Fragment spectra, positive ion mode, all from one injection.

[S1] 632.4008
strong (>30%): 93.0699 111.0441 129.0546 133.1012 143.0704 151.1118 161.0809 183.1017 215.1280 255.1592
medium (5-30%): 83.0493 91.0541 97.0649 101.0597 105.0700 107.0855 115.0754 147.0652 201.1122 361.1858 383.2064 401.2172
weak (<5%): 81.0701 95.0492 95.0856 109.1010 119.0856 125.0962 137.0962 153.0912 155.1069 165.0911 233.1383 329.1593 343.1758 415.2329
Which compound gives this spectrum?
Ion formula probably C32H58NO11+. RT = 10.5 min.
Peak assignments: m/z 401.2172 C20H33O8+; m/z 383.2064 C20H31O7+; m/z 361.1858 C17H29O8+; m/z 255.1592 C14H23O4+; m/z 215.1280 C11H19O4+; m/z 201.1122 C10H17O4+; m/z 183.1017 C10H15O3+; m/z 165.0911 C10H13O2+; m/z 161.0809 C7H13O4+; m/z 151.1118 C10H15O+; m/z 143.0704 C7H11O3+; m/z 133.1012 C10H13+; m/z 115.0754 C6H11O2+; m/z 111.0441 C6H7O2+; m/z 107.0855 C8H11+; m/z 105.0700 C8H9+; m/z 101.0597 C5H9O2+; m/z 97.0649 C6H9O+; m/z 93.0699 C7H9+; m/z 91.0541 C7H7+; m/z 83.0493 C5H7O+

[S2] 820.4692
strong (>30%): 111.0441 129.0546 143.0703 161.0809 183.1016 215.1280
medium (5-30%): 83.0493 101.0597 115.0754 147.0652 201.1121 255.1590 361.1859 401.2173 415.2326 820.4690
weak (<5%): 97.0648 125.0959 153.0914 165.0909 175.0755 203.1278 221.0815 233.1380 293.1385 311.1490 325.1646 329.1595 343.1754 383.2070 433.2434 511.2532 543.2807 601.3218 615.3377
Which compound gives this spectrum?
C40H70NO16+; most likely C40H66O16 as [M+NH4]+. No structure assigned. RT = 10.5 min.
Peak assignments: m/z 820.4690 C40H70NO16+ (precursor); m/z 415.2326 C21H35O8+; m/z 401.2173 C20H33O8+; m/z 361.1859 C17H29O8+; m/z 329.1595 C16H25O7+; m/z 255.1590 C14H23O4+; m/z 215.1280 C11H19O4+; m/z 201.1121 C10H17O4+; m/z 183.1016 C10H15O3+; m/z 161.0809 C7H13O4+; m/z 143.0703 C7H11O3+; m/z 115.0754 C6H11O2+; m/z 111.0441 C6H7O2+; m/z 101.0597 C5H9O2+; m/z 97.0648 C6H9O+; m/z 83.0493 C5H7O+

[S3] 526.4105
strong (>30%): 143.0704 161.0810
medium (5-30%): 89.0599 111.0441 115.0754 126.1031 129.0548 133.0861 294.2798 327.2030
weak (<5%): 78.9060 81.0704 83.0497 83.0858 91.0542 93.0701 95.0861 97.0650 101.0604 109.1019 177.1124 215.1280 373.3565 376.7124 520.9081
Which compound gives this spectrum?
Ion formula probably C30H56NO6+. Another ion of the same compound would help confirm this. RT = 11.6 min.
Peak assignments: m/z 294.2798 C19H36NO+; m/z 161.0810 C7H13O4+; m/z 143.0704 C7H11O3+; m/z 115.0754 C6H11O2+; m/z 111.0441 C6H7O2+; m/z 95.0861 C7H11+

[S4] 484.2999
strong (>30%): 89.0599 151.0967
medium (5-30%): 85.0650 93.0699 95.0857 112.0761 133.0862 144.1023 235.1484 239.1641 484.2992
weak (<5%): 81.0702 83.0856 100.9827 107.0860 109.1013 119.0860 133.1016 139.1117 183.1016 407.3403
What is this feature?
By mass alone: 151.0967 C6H15O4+, 144.1023 C7H14NO2+, 133.0862 C6H13O3+, 112.0761 C6H10NO+, 95.0857 C7H11+, 93.0699 C7H9+, 89.0599 C4H9O2+, 85.0650 C5H9O+. Possible markers: 89.0599 (polyethylene glycol unit). RT = 11.3 min

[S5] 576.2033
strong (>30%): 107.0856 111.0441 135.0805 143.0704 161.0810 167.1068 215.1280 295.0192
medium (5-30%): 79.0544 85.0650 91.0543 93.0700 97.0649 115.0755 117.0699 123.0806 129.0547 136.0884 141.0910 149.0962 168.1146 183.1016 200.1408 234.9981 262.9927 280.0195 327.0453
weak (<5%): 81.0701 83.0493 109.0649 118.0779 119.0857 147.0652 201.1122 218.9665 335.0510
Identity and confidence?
Ranked ion formulas (unconfirmed): C23H34N3O14+ 0.84. If right, neutral C23H33N3O14, [M+H]+. Assuming C23H34N3O14+: fragment formulas: 327.0453 C12H11N2O9+, 295.0192 C11H7N2O8+, 280.0195 C10H6N3O7+, 215.1280 C11H19O4+, 183.1016 C10H15O3+, 167.1068 C10H15O2+, 161.0810 C7H13O4+, 149.0962 C10H13O+, 143.0704 C7H11O3+, 141.0910 C8H13O2+, 135.0805 C9H11O+, 123.0806 C8H11O+, 117.0699 C9H9+, 115.0755 C6H11O2+, 111.0441 C6H7O2+, 109.0649 C7H9O+, 107.0856 C8H11+, 97.0649 C6H9O+, 93.0700 C7H9+, 91.0543 C7H7+, 85.0650 C5H9O+, 83.0493 C5H7O+, 79.0544 C6H7+. RT = 10.7 min

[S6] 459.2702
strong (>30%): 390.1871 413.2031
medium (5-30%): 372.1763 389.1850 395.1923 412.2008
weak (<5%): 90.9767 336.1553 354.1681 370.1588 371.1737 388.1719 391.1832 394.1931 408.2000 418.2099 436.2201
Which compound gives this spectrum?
Composition C22H39N2O8+; not identified further. Another ion of the same compound would help confirm this. Some main peaks are unassigned, so the spectrum may be mixed. RT = 13.1 min

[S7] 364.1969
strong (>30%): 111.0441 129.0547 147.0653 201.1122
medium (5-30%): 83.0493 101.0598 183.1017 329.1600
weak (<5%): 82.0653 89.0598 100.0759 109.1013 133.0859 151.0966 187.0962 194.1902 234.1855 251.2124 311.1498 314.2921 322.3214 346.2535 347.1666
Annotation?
Tentatively 6-[4-(5-carboxypentanoyloxy)butoxy]-6-oxohexanoic acid, O=C(O)CCCCC(=O)OCCCCOC(=O)CCCCC(=O)O or a related isomer (C16H26O8, [M+NH4]+). Class: Carboxylic acids and derivatives. RT = 11.7 min.
Chance of each structure for C16H26O8 [M+NH4]+: 6-[4-(5-carboxypentanoyloxy)butoxy]-6-oxohexanoic acid, O=C(O)CCCCC(=O)OCCCCOC(=O)CCCCC(=O)O: 0.37; 6-[3-(5-carboxypentanoyloxy)butoxy]-6-oxohexanoic acid, CC(CCOC(=O)CCCCC(=O)O)OC(=O)CCCCC(=O)O: 0.15; other: 0.48
Peak assignments: m/z 329.1600 C16H25O7+ loss of H2O + NH3; m/z 201.1122 C10H17O4+ loss of C6H13NO4; m/z 194.1902 C13H24N+ loss of C3H6O8; m/z 183.1017 C10H15O3+ loss of C6H15NO5; m/z 111.0441 C6H7O2+; m/z 101.0598 C5H9O2+; m/z 83.0493 C5H7O+

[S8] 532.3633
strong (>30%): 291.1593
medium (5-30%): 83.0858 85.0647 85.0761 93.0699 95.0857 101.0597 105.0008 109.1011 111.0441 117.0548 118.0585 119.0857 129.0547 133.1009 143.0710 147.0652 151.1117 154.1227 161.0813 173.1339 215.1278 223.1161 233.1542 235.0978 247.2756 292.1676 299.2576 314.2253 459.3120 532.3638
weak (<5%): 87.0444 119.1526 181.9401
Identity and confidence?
Ion formula probably C31H50NO6+. RT = 11.5 min.
Peak assignments: m/z 532.3638 C31H50NO6+ (precursor); m/z 459.3120 C28H43O5+ loss of C3H7NO; m/z 299.2576 C18H35O3+; m/z 292.1676 C17H24O4+•; m/z 291.1593 C17H23O4+; m/z 233.1542 C15H21O2+; m/z 215.1278 C11H19O4+; m/z 161.0813 C7H13O4+; m/z 154.1227 C9H16NO+; m/z 151.1117 C10H15O+; m/z 143.0710 C7H11O3+; m/z 133.1009 C10H13+; m/z 119.0857 C9H11+; m/z 117.0548 C5H9O3+; m/z 111.0441 C6H7O2+; m/z 109.1011 C8H13+; m/z 101.0597 C5H9O2+; m/z 95.0857 C7H11+; m/z 93.0699 C7H9+; m/z 87.0444 C4H7O2+; m/z 85.0647 C5H9O+; m/z 83.0858 C6H11+

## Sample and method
Source given for the study: environmental samples
Acquired on: Q Exactive
Study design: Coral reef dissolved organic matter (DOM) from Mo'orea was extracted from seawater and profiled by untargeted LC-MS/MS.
Method: Q Exactive LC-MS/MS, PPL extract
Material: seawater DOM (PPL extract)
Setting: coral reef, Mo'orea
Project: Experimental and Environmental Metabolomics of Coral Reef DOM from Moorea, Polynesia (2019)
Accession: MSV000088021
